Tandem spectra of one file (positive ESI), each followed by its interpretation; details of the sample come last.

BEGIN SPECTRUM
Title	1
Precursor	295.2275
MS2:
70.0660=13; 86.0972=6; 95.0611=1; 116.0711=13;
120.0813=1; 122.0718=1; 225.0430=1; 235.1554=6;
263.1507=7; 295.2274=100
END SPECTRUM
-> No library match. No formula scored well. By mass alone: 95.0611 C5H7N2+, 86.0972 C5H12N+. It comes off at 7.4 min.

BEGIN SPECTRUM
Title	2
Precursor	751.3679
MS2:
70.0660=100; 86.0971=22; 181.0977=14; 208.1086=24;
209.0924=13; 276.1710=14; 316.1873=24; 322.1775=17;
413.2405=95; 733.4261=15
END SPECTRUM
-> Tentatively CC(C)C(NC(=O)C(N)Cc1ccc(O)cc1)C(=O)N1CCCC1C(=O)NC(CCC(=O)O)C(=O)N1CCCC1C(=O)NC(Cc1ccccc1)C(=O)O or a related isomer (C38H50N6O10, [M+H]+). Estimated probability 0.51. It comes off at 7.4 min.

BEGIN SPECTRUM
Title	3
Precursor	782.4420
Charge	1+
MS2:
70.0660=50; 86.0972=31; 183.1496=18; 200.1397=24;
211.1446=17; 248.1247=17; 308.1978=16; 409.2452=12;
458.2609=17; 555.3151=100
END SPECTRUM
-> Tentatively CCC(C)C(NC(=O)C(N)CC(N)=O)C(=O)N1CCCC1C(=O)N1CCCC1C(=O)NC(CC(C)C)C(=O)NC(C(=O)NC(CCC(N)=O)C(=O)O)C(C)O or a related isomer (C35H59N9O11, [M+H]+). Likely class: Polypeptides. Estimated probability 0.52. It comes off at 7.4 min.

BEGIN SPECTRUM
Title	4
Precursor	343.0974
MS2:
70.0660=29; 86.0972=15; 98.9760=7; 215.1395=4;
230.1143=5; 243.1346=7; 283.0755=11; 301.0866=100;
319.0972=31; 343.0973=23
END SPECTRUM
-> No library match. Ranked ion formulas (unconfirmed): C14H19N2O6S+ (66% of fragment height). Neutral losses: C2H2O to 301.0866, C2H4O2 to 283.0755. By mass alone: 86.0972 C5H12N+. It comes off at 7.4 min.

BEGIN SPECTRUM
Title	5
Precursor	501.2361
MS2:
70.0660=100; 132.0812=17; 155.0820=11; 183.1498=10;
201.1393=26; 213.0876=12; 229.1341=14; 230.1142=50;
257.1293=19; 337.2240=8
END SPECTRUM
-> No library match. No formula scored well. By mass alone: 155.0820 C7H11N2O2+, 132.0812 C9H10N+. It comes off at 7.5 min.

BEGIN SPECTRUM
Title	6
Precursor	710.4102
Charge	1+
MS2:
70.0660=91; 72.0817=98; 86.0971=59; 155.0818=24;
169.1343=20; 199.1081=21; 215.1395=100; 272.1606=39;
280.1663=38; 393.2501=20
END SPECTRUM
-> [M+H]+ of C33H55N7O10; probably CC(C)CC(NC(=O)C(NC(=O)C1CCCN1C(=O)C(N)CCC(=O)O)C(C)C)C(=O)NCC(=O)N1CCCC1C(=O)NC(C(=O)O)C(C)C or a near isomer. Estimated probability 0.73. It comes off at 7.5 min.
Candidates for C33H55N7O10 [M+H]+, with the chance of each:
CC(C)CC(NC(=O)C(NC(=O)C1CCCN1C(=O)C(N)CCC(=O)O)C(C)C)C(=O)NCC(=O)N1CCCC1C(=O)NC(C(=O)O)C(C)C, p=73%
something else, p=27%

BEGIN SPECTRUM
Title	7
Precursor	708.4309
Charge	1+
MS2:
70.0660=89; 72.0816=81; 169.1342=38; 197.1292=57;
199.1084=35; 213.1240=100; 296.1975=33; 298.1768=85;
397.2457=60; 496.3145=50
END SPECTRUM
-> Tentatively CC(C)C(NC(=O)C(NC(=O)C1CCCN1C(=O)C(N)C(C)O)C(C)C)C(=O)NC(C(=O)N1CCCC1C(=O)N1CCCC1C(=O)O)C(C)C or a related isomer (C34H57N7O9, [M+H]+). Likely class: Polypeptides. Estimated probability 0.54. It comes off at 7.5 min.
Candidates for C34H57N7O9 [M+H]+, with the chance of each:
CC(C)C(NC(=O)C(NC(=O)C1CCCN1C(=O)C(N)C(C)O)C(C)C)C(=O)NC(C(=O)N1CCCC1C(=O)N1CCCC1C(=O)O)C(C)C, p=54%
something else, p=46%

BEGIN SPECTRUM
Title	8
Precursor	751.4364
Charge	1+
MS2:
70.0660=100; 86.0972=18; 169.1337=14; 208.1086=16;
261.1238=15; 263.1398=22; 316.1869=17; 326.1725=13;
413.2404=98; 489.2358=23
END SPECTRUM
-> Tentative composition C35H59N8O10+. Estimated probability 0.63. It comes off at 7.5 min.

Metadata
Source: Yokenella regensburgei
MS platform: Q Exactive
Preparation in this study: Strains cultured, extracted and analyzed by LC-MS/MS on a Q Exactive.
Sample: strain: BAC068
Project: Tiny Earth JGI strains Batch 1
Tags: Tiny Earth, JGI, Antibiotic Discovery
